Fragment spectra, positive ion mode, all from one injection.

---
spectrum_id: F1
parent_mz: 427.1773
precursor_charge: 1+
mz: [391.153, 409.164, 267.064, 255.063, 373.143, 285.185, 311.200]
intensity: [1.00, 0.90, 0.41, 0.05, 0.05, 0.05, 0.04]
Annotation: Mass differences fit H2O to 409.164. Tentative formulas, best first: C19H32NaO7S+ (82% of fragment height). RT = 660 s

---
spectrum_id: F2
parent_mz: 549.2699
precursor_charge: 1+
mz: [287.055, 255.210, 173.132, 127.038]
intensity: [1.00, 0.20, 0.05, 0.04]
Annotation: Tentative composition C29H41O10+. This scan alone may not settle the call. RT = 652 s.
Peak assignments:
127.038 C6H7O3+
173.132 C13H17+
255.210 C19H27+
287.055 C15H11O6+

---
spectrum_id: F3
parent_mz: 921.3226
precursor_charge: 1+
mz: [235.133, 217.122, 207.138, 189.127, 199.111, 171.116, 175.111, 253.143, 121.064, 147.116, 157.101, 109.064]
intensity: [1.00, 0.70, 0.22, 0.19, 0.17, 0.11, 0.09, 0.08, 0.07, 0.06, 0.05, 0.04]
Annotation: Tentative composition C40H57O24+. Another ion of the same compound would help confirm this. RT = 633 s.
Peak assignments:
109.064 C7H9O+
121.064 C8H9O+
147.116 C11H15+
157.101 C12H13+
171.116 C13H15+
175.111 C12H15O+
189.127 C13H17O+
199.111 C14H15O+
207.138 C13H19O2+
217.122 C14H17O2+
235.133 C14H19O3+
253.143 C14H21O4+

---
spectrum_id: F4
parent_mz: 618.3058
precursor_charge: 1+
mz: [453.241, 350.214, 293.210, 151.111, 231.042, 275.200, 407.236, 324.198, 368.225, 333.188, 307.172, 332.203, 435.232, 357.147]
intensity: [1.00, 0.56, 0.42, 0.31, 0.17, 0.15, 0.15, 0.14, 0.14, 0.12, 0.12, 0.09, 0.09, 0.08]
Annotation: C28H48N3O10S+; most likely C28H47N3O10S as [M+H]+. No structure assigned. RT = 651 s.
Peak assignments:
151.111 C10H15O+
275.200 C18H27O2+
293.210 C18H29O3+
307.172 C18H27O2S+
324.198 C18H30NO2S+
332.203 C20H30NOS+
333.188 C20H29O2S+
350.214 C20H32NO2S+
357.147 C16H25N2O5S+
407.236 C22H35N2O3S+
435.232 C19H35N2O9+
453.241 C23H37N2O5S+

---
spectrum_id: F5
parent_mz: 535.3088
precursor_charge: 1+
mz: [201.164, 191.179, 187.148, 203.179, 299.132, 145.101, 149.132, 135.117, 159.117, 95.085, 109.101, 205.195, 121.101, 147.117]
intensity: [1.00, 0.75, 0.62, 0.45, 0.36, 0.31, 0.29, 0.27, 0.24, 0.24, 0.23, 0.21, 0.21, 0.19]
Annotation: By mass alone: 159.117 C12H15+, 149.132 C11H17+, 147.117 C11H15+, 145.101 C11H13+, 135.117 C10H15+, 121.101 C9H13+, 109.101 C8H13+, 95.085 C7H11+. RT = 641 s

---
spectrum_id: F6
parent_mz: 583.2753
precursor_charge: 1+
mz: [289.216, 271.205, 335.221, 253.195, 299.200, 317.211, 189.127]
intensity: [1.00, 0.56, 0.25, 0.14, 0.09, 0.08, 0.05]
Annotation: C29H43O12+; most likely C29H42O12 as [M+H]+. No structure assigned. RT = 652 s.
Peak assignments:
189.127 C13H17O+
253.195 C19H25+
271.205 C19H27O+
289.216 C19H29O2+
299.200 C20H27O2+
317.211 C20H29O3+
335.221 C20H31O4+

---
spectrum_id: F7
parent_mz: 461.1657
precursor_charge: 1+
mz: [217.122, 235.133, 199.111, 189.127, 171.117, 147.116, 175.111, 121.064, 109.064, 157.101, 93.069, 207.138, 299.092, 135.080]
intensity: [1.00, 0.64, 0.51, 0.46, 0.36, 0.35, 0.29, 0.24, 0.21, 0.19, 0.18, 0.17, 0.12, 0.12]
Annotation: Tentative composition C20H29O12+. Another ion of the same compound would help confirm this. RT = 632 s.
Peak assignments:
93.069 C7H9+
109.064 C7H9O+
121.064 C8H9O+
135.080 C9H11O+
147.116 C11H15+
157.101 C12H13+
171.117 C13H15+
175.111 C12H15O+
189.127 C13H17O+
199.111 C14H15O+
207.138 C13H19O2+
217.122 C14H17O2+
235.133 C14H19O3+

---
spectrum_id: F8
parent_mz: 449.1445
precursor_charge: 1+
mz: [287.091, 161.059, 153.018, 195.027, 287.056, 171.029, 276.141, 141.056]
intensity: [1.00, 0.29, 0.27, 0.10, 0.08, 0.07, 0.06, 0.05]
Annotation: Likely Isosakuranin, COc1ccc(C2CC(=O)c3c(O)cc(OC4OC(CO)C(O)C(O)C4O)cc3O2)cc1 or a close isomer (C22H24O10, [M+H]+). Likely class: Flavonoids. RT = 645 s.
Candidates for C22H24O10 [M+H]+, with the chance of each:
Isosakuranin, COc1ccc(C2CC(=O)c3c(O)cc(OC4OC(CO)C(O)C(O)C4O)cc3O2)cc1 0.10
something else 0.90
Peak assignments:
153.018 C7H5O4+
161.059 C10H9O2+
171.029 C7H7O5+
195.027 C9H7O5+
287.091 C16H15O5+

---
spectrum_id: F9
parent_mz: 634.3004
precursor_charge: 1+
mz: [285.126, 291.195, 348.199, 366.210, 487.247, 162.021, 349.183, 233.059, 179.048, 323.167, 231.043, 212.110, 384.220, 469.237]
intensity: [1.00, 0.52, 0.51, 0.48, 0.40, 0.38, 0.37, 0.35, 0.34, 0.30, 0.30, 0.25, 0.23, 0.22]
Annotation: Tentative composition C28H48N3O11S+. RT = 637 s.
Peak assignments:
162.021 C5H8NO3S+
212.110 C11H18NOS+
291.195 C18H27O3+
469.237 C19H37N2O11+
487.247 C26H37N3O4S+•

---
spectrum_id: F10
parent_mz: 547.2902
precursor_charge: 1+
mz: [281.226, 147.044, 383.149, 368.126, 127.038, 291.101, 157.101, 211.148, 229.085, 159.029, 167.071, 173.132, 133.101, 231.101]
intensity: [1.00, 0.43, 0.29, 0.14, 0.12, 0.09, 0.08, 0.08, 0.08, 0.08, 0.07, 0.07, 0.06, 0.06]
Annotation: Tentative composition C30H43O9+. RT = 636 s.
Peak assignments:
127.038 C6H7O3+
133.101 C10H13+
147.044 C9H7O2+
157.101 C12H13+
159.029 C6H7O5+
173.132 C13H17+
211.148 C16H19+
229.085 C14H13O3+
231.101 C14H15O3+
281.226 C21H29+
291.101 C19H15O3+

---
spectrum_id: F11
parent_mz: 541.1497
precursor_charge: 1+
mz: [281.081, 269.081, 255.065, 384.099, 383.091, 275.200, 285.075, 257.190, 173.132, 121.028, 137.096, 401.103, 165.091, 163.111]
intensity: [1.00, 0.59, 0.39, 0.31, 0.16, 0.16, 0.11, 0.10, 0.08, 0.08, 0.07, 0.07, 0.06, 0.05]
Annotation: Tentative composition C31H25O9+. RT = 649 s.
Peak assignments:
121.028 C7H5O2+
137.096 C9H13O+
163.111 C11H15O+
165.091 C10H13O2+
255.065 C15H11O4+
269.081 C16H13O4+
281.081 C17H13O4+
285.075 C16H13O5+

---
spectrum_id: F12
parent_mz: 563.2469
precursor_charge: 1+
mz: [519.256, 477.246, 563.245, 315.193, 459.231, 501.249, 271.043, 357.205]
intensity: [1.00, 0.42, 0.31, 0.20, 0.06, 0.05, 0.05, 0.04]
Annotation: C27H40NaO11+; most likely C27H40O11 as [M+Na]+. No structure assigned. RT = 642 s

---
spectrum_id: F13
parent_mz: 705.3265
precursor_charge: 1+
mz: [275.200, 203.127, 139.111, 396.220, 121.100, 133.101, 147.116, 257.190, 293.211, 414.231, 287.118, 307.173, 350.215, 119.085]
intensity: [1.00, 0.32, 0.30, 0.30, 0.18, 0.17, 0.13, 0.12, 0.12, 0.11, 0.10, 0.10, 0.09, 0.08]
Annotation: By mass alone: 147.116 C11H15+, 139.111 C9H15O+, 133.101 C10H13+, 121.100 C9H13+, 119.085 C9H11+. RT = 645 s

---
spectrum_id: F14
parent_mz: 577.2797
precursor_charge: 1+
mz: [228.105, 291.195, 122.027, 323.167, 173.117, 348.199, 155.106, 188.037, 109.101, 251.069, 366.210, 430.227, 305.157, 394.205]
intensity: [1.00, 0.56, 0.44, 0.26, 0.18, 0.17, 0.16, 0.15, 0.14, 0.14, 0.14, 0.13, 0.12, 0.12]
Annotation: By mass alone: 173.117 C9H17O3+, 155.106 C9H15O2+, 109.101 C8H13+. RT = 644 s

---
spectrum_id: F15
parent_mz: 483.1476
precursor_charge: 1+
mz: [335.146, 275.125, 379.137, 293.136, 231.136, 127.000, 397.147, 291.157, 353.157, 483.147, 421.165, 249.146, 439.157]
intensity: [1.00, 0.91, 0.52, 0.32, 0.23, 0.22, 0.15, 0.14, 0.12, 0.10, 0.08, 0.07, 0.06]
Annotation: C20H28NaO12+; most likely C20H28O12 as [M+Na]+. No structure assigned. RT = 631 s

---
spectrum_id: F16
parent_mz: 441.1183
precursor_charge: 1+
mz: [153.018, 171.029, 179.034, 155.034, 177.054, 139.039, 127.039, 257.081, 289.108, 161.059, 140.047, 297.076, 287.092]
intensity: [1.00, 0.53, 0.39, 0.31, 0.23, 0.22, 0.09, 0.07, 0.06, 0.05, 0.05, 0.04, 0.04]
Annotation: C23H21O9+; most likely C23H20O9 as [M+H]+. No structure assigned. RT = 629 s.
Peak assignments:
127.039 C6H7O3+
139.039 C7H7O3+
153.018 C7H5O4+
155.034 C7H7O4+
161.059 C10H9O2+
171.029 C7H7O5+
177.054 C10H9O3+
179.034 C9H7O4+

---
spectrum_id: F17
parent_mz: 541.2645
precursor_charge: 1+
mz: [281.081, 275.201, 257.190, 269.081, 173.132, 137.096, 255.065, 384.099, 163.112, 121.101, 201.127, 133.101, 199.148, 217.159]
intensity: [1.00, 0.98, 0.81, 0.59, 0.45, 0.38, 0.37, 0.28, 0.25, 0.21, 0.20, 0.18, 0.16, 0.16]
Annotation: Tentative composition C27H41O11+. RT = 642 s.
Peak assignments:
121.101 C9H13+
133.101 C10H13+
137.096 C9H13O+
163.112 C11H15O+
173.132 C13H17+
199.148 C15H19+
201.127 C14H17O+
217.159 C15H21O+
257.190 C18H25O+
269.081 C16H13O4+

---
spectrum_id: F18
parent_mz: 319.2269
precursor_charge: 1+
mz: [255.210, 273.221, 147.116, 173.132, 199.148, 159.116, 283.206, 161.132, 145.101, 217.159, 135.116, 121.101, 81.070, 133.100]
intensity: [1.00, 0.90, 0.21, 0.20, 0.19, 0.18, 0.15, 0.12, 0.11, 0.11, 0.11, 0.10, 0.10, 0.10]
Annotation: C20H31O3+; most likely C20H30O3 as [M+H]+. No structure assigned. RT = 650 s.
Candidates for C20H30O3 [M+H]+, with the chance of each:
Isosteviol, CC12CCC3C(CCC4C(C)(C(=O)O)CCCC34C)(CC1=O)C2 0.12
Steviol, C=C1CC23CCC4C(C)(C(=O)O)CCCC4(C)C2CCC1(O)C3 0.04
something else 0.84
Peak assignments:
81.070 C6H9+
121.101 C9H13+
133.100 C10H13+
135.116 C10H15+
145.101 C11H13+
147.116 C11H15+
159.116 C12H15+
161.132 C12H17+
173.132 C13H17+
199.148 C15H19+
255.210 C19H27+ (CH2O2 + H2O lost)
273.221 C19H29O+ (CH2O2 lost)

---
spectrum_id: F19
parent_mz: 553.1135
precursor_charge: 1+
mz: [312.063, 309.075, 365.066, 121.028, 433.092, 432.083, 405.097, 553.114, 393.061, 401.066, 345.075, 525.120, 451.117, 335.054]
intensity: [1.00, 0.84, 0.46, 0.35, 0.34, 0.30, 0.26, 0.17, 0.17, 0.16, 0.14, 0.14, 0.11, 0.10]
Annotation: C31H21O10+; most likely C31H20O10 as [M+H]+. No structure assigned. RT = 659 s.
Peak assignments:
121.028 C7H5O2+
309.075 C18H13O5+
312.063 C17H12O6+•
335.054 C19H11O6+
345.075 C21H13O5+
432.083 C24H16O8+•
553.114 precursor

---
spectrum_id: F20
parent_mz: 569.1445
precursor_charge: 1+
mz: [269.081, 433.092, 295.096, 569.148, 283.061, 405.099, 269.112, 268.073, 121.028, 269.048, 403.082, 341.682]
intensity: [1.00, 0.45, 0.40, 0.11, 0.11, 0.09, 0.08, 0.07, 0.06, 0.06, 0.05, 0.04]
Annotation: Tentative composition C32H25O10+. RT = 646 s.
Peak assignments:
121.028 C7H5O2+
269.081 C16H13O4+
295.096 C18H15O4+
569.148 precursor

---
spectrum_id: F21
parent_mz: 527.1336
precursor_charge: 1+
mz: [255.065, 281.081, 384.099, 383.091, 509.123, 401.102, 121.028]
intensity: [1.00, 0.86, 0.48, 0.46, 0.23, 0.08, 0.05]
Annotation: C30H23O9+; most likely C30H22O9 as [M+H]+. No structure assigned. RT = 655 s

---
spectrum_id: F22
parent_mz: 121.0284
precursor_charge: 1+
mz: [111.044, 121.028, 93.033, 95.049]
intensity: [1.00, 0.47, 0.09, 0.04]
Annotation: Composition C7H5O2+; not identified further. RT = 655 s

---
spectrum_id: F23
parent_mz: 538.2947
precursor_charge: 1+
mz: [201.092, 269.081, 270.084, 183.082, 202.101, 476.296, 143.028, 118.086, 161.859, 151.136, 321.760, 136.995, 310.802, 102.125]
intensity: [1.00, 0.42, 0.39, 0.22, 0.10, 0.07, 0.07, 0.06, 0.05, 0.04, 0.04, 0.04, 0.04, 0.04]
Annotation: By mass alone: 118.086 C5H12NO2+. Tentative formulas, best first: C27H44N3O6S+ (69% of fragment height). RT = 657 s

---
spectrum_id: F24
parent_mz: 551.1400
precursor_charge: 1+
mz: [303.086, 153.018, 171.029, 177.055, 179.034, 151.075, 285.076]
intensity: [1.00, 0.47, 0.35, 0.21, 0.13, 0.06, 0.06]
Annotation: C25H27O14+; most likely C25H26O14 as [M+H]+. No structure assigned. Likely class: Flavonoids. RT = 626 s.
Candidates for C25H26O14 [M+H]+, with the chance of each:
COc1ccc(C2CC(=O)c3c(O)cc(OC4OC(COC(=O)CC(=O)O)C(O)C(O)C4O)cc3O2)cc1O (in silico) 0.19
something else 0.81
Peak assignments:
151.075 C9H11O2+
153.018 C7H5O4+
171.029 C7H7O5+
177.055 C10H9O3+
179.034 C9H7O4+

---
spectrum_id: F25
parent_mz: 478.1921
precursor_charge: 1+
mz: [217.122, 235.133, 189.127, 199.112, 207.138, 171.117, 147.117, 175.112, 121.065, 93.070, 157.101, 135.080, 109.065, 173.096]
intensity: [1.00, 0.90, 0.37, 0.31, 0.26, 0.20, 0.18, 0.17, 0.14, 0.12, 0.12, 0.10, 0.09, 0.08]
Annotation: Tentative composition C20H32NO12+. RT = 632 s.
Peak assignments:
93.070 C7H9+
109.065 C7H9O+
121.065 C8H9O+
135.080 C9H11O+
147.117 C11H15+
157.101 C12H13+
171.117 C13H15+
173.096 C12H13O+
175.112 C12H15O+
189.127 C13H17O+
199.112 C14H15O+
207.138 C13H19O2+
217.122 C14H17O2+
235.133 C14H19O3+

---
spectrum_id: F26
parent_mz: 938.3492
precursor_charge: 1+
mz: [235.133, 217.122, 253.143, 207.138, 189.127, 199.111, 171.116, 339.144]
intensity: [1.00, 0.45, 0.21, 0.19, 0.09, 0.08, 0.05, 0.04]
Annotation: Tentative composition C40H60NO24+. Another ion of the same compound would help confirm this. RT = 633 s.
Peak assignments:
171.116 C13H15+
189.127 C13H17O+
199.111 C14H15O+
207.138 C13H19O2+
217.122 C14H17O2+
235.133 C14H19O3+
253.143 C14H21O4+

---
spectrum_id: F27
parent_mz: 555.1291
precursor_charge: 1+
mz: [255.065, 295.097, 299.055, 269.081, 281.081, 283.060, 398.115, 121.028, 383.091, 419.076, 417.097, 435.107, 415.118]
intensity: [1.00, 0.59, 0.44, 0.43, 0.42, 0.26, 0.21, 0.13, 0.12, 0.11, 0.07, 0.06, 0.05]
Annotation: Tentative composition C31H23O10+. Another ion of the same compound would help confirm this. RT = 653 s

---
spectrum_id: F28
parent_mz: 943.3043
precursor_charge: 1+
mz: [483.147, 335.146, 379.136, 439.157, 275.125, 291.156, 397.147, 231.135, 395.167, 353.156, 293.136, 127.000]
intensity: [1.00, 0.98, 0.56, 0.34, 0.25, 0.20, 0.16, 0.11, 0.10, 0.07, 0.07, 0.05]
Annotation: Tentative composition C40H56NaO24+. RT = 633 s.
Peak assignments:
127.000 C3H4NaO4+
231.135 C13H20NaO2+
275.125 C14H20NaO4+
291.156 C15H24NaO4+
293.136 C14H22NaO5+
335.146 C16H24NaO6+
353.156 C16H26NaO7+
395.167 C18H28NaO8+
397.147 C17H26NaO9+

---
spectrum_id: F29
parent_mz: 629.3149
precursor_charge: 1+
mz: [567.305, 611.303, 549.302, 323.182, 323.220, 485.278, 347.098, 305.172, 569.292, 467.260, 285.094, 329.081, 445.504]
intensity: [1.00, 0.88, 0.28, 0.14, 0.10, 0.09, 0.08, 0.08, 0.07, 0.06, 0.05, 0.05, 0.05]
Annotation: C29H50NaO13+; most likely C29H50O13 as [M+Na]+. No structure assigned. RT = 627 s.
Peak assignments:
285.094 C11H18NaO7+
305.172 C16H26NaO4+
323.182 C16H28NaO5+
323.220 C19H31O4+
467.260 C23H40NaO8+
549.302 C28H46NaO9+ (CH4O4 lost)
569.292 C27H46NaO11+ (C2H4O2 lost)
611.303 C29H48NaO12+ (H2O lost)

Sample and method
Species: Sorghum bicolor
Acquired on: Orbitrap Fusion
This injection: method: HSS T3 reversed-phase LC, positive ESI, Orbitrap Fusion; material: root; strain: accession PI56
Data set: Sorghum Root Metabolomics
Accession: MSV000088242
